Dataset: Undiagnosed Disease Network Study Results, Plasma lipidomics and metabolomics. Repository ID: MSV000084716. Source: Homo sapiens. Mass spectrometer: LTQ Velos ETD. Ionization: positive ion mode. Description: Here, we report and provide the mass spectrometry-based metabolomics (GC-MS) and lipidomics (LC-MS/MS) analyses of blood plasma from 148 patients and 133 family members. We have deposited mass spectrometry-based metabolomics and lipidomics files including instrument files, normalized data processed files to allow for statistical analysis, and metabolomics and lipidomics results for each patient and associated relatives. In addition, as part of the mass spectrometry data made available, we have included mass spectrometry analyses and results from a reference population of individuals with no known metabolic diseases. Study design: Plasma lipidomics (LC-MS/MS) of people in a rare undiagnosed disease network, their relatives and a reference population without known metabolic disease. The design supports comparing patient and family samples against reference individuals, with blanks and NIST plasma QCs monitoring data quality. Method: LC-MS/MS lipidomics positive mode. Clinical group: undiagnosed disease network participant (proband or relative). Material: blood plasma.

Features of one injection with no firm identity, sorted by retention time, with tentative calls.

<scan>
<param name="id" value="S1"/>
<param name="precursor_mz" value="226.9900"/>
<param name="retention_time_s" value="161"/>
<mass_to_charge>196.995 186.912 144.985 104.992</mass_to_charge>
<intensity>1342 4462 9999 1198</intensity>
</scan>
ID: Likely inorganic or metal-containing ion. Estimated probability 0.80.

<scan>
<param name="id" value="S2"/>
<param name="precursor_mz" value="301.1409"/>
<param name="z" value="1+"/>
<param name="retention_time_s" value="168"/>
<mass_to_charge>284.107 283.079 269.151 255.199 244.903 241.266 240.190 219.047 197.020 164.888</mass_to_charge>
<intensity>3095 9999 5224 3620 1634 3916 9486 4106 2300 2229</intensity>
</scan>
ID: Ion formula probably C16H22NaO4+. A better scan would help confirm this. Much of the strong signal is not assigned to this ion.

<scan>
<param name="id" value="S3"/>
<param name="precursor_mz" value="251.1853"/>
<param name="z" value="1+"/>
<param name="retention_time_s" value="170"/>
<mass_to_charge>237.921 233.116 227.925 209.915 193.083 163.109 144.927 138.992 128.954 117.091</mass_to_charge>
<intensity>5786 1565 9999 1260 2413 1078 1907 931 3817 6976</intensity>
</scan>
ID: Small ions: 117.091 C6H13O2+.
